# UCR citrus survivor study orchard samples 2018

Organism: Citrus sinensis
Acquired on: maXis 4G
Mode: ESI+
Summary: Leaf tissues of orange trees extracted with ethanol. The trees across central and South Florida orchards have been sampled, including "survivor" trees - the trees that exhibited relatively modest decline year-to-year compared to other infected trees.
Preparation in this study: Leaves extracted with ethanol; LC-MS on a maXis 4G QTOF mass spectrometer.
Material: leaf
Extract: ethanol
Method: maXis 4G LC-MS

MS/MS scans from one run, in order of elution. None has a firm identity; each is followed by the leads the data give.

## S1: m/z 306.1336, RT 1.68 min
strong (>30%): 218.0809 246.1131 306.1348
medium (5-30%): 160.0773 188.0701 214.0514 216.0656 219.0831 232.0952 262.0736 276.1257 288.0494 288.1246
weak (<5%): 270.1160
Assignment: Ion C16H20NO5+, likely [M+H]+ of C16H19NO5; structure open. A better scan would help confirm this. Confidence 0.76.
Peaks:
288.1246 = C16H18NO4+ (H2O lost)
246.1131 = C14H16NO3+ (C2H4O2 lost)
218.0809 = C12H12NO3+ (C4H8O2 lost)
216.0656 = C12H10NO3+ (C4H10O2 lost)
188.0701 = C11H10NO2+ (C5H10O3 lost)

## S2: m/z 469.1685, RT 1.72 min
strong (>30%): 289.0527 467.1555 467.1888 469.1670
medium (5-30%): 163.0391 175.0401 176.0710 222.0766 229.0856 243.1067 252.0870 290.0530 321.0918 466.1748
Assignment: Composition C20H30NaO11+; not identified further. This ion alone may not settle the call.

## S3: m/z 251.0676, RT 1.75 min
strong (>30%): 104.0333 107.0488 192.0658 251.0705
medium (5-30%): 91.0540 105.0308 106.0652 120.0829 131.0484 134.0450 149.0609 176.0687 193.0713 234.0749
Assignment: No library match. No formula scored well. Low-mass fragments fit 106.0652 C7H8N+, 91.0540 C7H7+.

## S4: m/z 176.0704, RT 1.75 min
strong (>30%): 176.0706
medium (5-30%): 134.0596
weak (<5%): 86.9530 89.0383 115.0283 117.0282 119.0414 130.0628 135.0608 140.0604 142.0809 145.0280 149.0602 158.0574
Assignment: Ion C10H10NO2+, likely [M+H]+ of C10H9NO2; structure open. Confidence 0.90.
Peaks:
176.0706 = C10H10NO2+ precursor
149.0602 = C9H9O2+ (HCN lost)
145.0280 = C9H5O2+ (CH5N lost)
134.0596 = C8H8NO+ (C2H2O lost)
89.0383 = C7H5+ (C3H5NO2 lost)

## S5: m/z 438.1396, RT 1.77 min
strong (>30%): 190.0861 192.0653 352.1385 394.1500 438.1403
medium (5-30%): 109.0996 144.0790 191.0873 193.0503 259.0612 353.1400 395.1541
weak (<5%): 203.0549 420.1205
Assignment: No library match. No formula scored well. Precursor loses CO2 to 394.1500, C3H2O3 to 352.1385.

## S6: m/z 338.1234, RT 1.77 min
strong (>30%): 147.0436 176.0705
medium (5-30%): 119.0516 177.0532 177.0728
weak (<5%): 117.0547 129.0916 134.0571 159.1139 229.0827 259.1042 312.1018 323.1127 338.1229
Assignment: Tentative composition C16H20NO7+. Confidence 0.60.
Peaks:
338.1229 = C16H20NO7+ precursor
176.0705 = C10H10NO2+ (C6H10O5 lost)
147.0436 = C9H7O2+ (C7H13NO5 lost)
117.0547 = C5H9O3+

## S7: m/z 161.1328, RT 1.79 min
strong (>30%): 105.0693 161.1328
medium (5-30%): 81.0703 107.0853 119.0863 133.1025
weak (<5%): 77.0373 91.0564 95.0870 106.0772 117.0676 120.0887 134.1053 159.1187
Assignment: Composition C12H17+; not identified further. A better scan would help confirm this. Confidence 0.98.
Peaks:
161.1328 = C12H17+ precursor
119.0863 = C9H11+ (C3H6 lost)
107.0853 = C8H11+ (C4H6 lost)
105.0693 = C8H9+ (C4H8 lost)
81.0703 = C6H9+ (C6H8 lost)

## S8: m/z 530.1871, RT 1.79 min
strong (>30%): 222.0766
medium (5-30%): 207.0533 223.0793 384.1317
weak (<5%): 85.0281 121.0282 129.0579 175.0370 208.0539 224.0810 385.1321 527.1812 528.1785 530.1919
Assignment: Ion C23H32NO13+, likely [M+H]+ of C23H31NO13; structure open. Confidence 0.78.
Peaks:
530.1919 = C23H32NO13+ precursor
222.0766 = C11H12NO4+
207.0533 = C10H9NO4+•

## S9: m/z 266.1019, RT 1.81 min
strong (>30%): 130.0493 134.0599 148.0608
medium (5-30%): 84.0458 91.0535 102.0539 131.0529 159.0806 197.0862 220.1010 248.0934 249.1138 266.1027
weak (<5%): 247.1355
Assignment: [M+H]+ of C13H15NO5, probably N-Phenylacetylglutamic acid, O=C(O)CCC(NC(=O)Cc1ccccc1)C(=O)O. Likely class: Carboxylic acids and derivatives. Confidence 0.81.
Peaks:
266.1027 = C13H16NO5+ precursor
159.0806 = C11H11O+ (C2H5NO4 lost)
148.0608 = C5H10NO4+ (C8H6O lost)
134.0599 = C8H8NO+ (C5H8O4 lost)
130.0493 = C5H8NO3+ (C8H8O2 lost)
91.0535 = C7H7+ benzyl/tropylium
Candidates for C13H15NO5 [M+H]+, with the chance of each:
N-Phenylacetylglutamic acid, O=C(O)CCC(NC(=O)Cc1ccccc1)C(=O)O: 0.81
not listed: 0.19

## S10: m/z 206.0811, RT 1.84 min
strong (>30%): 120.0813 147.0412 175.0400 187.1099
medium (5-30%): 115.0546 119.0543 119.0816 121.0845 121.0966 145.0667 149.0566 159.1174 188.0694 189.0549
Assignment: Composition C11H12NO3+; not identified further. A better scan would help confirm this.

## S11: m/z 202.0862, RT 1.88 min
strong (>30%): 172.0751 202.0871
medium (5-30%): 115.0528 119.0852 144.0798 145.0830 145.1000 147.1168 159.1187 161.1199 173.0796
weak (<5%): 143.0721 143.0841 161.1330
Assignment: Tentative composition C12H12NO2+. A better scan would help confirm this. Confidence 0.84.
Peaks:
202.0871 = C12H12NO2+ precursor
172.0751 = C11H10NO+ (CH2O lost)
144.0798 = C10H10N+ (C2H2O2 lost)
119.0852 = C9H11+ (C3HNO2 lost)

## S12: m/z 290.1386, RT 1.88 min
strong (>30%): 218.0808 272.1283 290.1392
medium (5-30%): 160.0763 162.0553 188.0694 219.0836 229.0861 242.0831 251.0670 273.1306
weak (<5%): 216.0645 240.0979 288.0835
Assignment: Ion C16H20NO4+, likely [M+H]+ of C16H19NO4; structure open. Likely class: Quinolines and derivatives. Confidence 0.87.
Peaks:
290.1392 = C16H20NO4+ precursor
272.1283 = C16H18NO3+ (H2O lost)
229.0861 = C14H13O3+ (C2H7NO lost)
218.0808 = C12H12NO3+ (C4H8O lost)
216.0645 = C12H10NO3+ (C4H10O lost)
162.0553 = C9H8NO2+ (C7H12O2 lost)
160.0763 = C10H10NO+ (C6H10O3 lost)
Candidates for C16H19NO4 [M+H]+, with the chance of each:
Balfourodine, COc1cccc2c(=O)c3c(n(C)c12)OC(C(C)(C)O)C3: 0.12
COc1cccc2c3c(c(=O)n(C)c12)CC(C(C)(C)O)O3: 0.12
COc1c2c(nc3c(OC)cccc13)OC(C)(C)C(O)C2: 0.07
COc1c2c(nc3c(OC)cccc13)OC(C(C)(C)O)C2: 0.04
not listed: 0.65

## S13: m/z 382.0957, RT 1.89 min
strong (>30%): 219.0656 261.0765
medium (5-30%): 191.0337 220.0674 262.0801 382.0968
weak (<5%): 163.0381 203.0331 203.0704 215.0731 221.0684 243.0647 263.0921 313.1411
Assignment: Tentative composition C17H20NO7S+. Confidence 0.78.
Peaks:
382.0968 = C17H20NO7S+ precursor
261.0765 = C14H13O5+ (C3H7NO2S lost)
219.0656 = C12H11O4+ (C5H9NO3S lost)
203.0331 = C11H7O4+ (C6H13NO3S lost)
191.0337 = C10H7O4+ (C7H13NO3S lost)

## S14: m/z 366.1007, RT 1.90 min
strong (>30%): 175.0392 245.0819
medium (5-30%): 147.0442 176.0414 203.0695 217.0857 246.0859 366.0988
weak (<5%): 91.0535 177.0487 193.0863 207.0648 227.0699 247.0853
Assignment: Tentative composition C17H20NO6S+. Confidence 0.83.
Peaks:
366.0988 = C17H20NO6S+ precursor
245.0819 = C14H13O4+ (C3H7NO2S lost)
217.0857 = C13H13O3+ (C4H7NO3S lost)
203.0695 = C12H11O3+ (C5H9NO3S lost)
175.0392 = C10H7O3+ (C7H13NO3S lost)
147.0442 = C9H7O2+

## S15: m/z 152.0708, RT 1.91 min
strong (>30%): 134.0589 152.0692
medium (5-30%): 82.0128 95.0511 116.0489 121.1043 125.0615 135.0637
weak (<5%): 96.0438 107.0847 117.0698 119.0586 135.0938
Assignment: Composition C8H10NO2+; not identified further. A better scan would help confirm this.

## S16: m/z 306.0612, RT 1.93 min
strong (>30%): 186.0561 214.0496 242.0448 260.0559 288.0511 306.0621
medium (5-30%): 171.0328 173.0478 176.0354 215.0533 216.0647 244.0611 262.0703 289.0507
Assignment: Ion C14H12NO7+, likely [M+H]+ of C14H11NO7; structure open. Confidence 0.86.
Peaks:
306.0621 = C14H12NO7+ precursor
288.0511 = C14H10NO6+ (H2O lost)
262.0703 = C13H12NO5+ (CO2 lost)
260.0559 = C13H10NO5+ (CH2O2 lost)
244.0611 = C13H10NO4+ (CH2O3 lost)
242.0448 = C13H8NO4+ (CH2O2 + H2O lost)
216.0647 = C12H10NO3+ (C2H2O4 lost)
214.0496 = C12H8NO3+ (C2H4O4 lost)
173.0478 = C10H7NO2+•
Candidates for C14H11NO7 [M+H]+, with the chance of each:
2-[(8-methoxy-2-oxochromen-3-yl)amino]but-2-enedioic acid, COc1cccc2cc(NC(=CC(=O)O)C(=O)O)c(=O)oc12: 0.08
2-[(6-methoxy-2-oxochromen-3-yl)amino]but-2-enedioic acid, COc1ccc2oc(=O)c(NC(=CC(=O)O)C(=O)O)cc2c1: 0.03
not listed: 0.89

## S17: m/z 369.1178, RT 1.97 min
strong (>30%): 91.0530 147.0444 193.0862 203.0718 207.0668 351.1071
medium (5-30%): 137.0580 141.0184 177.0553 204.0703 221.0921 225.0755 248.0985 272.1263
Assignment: Composition C17H21O9+; not identified further. A better scan would help confirm this.

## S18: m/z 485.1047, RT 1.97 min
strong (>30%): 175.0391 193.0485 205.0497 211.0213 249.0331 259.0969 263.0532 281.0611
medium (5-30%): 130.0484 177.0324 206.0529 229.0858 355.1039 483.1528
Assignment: Tentatively Scoparin, COc1cc(-c2cc(=O)c3c(O)cc(O)c(C4OC(CO)C(O)C(O)C4O)c3o2)ccc1O or a related isomer (C22H22O11, [M+Na]+). This ion alone may not settle the call. Confidence 0.63.
Peaks:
355.1039 = C16H19O9+ (C6H3NaO2 lost)
263.0532 = C11H12NaO6+
259.0969 = C15H15O4+
229.0858 = C14H13O3+
211.0213 = C7H8NaO6+
205.0497 = C11H9O4+
175.0391 = C10H7O3+

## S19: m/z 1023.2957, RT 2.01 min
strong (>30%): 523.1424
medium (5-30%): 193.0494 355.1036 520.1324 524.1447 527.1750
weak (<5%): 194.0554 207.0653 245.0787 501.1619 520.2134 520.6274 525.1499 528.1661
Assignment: Composition C44H56NaO26+; not identified further. Some main peaks are unassigned, so the spectrum may be mixed.

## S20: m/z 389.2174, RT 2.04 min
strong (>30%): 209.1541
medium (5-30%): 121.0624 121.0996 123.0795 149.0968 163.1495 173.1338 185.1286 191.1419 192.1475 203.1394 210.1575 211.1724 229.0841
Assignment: Ion C19H33O8+, likely [M+H]+ of C19H32O8; structure open. A better scan would help confirm this. Confidence 0.74.
Peaks:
209.1541 = C13H21O2+ (C6H12O6 lost)
149.0968 = C10H13O+
123.0795 = C8H11O+
Candidates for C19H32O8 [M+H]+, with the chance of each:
5a,6a-Epoxy-7E-megastigmene-3a,9e-diol 3-glucoside, CC(O)C=CC12OC1(C)CC(OC1OC(CO)C(O)C(O)C1O)CC2(C)C: 0.09
Dihydroroseoside, CC(C=CC1(O)C(C)CC(=O)CC1(C)C)OC1OC(CO)C(O)C(O)C1O: 0.03
Rehmaionoside C, CC(=O)C=CC1(O)C(C)(C)CCCC1(C)OC1OC(CO)C(O)C(O)C1O: 0.03
not listed: 0.85

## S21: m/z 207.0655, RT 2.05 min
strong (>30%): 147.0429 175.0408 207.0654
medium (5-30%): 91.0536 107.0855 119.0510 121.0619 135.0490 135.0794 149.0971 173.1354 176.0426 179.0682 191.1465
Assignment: Composition C11H11O4+; not identified further. Possibly formed in the source.

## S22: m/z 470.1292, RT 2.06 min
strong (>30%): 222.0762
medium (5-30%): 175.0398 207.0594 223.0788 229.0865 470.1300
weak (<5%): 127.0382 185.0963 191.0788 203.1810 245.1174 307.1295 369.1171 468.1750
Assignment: Ion C20H24NO12+, likely [M+H]+ of C20H23NO12; structure open. Confidence 0.75.
Peaks:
470.1300 = C20H24NO12+ precursor
245.1174 = C15H17O3+
229.0865 = C14H13O3+
222.0762 = C11H12NO4+
175.0398 = C10H7O3+
127.0382 = C6H7O3+

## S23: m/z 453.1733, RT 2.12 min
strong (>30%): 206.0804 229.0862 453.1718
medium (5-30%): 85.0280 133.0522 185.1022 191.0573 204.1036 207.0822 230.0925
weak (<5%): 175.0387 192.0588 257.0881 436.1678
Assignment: Composition C20H30NaO10+; not identified further. This ion alone may not settle the call.

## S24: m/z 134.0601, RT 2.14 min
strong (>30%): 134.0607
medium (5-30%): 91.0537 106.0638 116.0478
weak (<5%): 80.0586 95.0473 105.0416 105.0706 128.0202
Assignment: Composition C8H8NO+; not identified further. A better scan would help confirm this.

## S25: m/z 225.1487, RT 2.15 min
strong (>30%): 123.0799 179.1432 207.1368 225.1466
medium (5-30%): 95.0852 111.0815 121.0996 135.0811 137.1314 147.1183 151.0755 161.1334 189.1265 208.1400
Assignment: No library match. No formula scored well. Precursor loses H2O to 207.1368, 2 H2O to 189.1265, CH2O2 to 179.1432, CH2O2 + H2O to 161.1334. Low-mass fragments fit 135.0811 C9H11O+, 95.0852 C7H11+.

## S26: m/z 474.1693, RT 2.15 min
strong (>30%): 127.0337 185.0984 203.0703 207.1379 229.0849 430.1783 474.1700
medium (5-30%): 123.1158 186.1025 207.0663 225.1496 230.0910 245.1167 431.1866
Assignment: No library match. No formula scored well. Precursor loses CO2 to 430.1783.

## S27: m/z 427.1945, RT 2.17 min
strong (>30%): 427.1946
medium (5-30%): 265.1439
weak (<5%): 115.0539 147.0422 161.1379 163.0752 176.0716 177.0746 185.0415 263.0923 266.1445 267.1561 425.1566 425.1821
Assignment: Tentative composition C19H32NaO9+.

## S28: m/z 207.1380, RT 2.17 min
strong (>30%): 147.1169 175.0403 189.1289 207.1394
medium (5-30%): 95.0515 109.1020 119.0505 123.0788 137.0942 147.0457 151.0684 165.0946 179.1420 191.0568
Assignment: Composition C13H19O2+; not identified further. A better scan would help confirm this.

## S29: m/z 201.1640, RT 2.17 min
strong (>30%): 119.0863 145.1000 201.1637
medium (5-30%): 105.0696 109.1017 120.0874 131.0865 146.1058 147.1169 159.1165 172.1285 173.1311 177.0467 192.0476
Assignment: Composition C15H21+; not identified further.
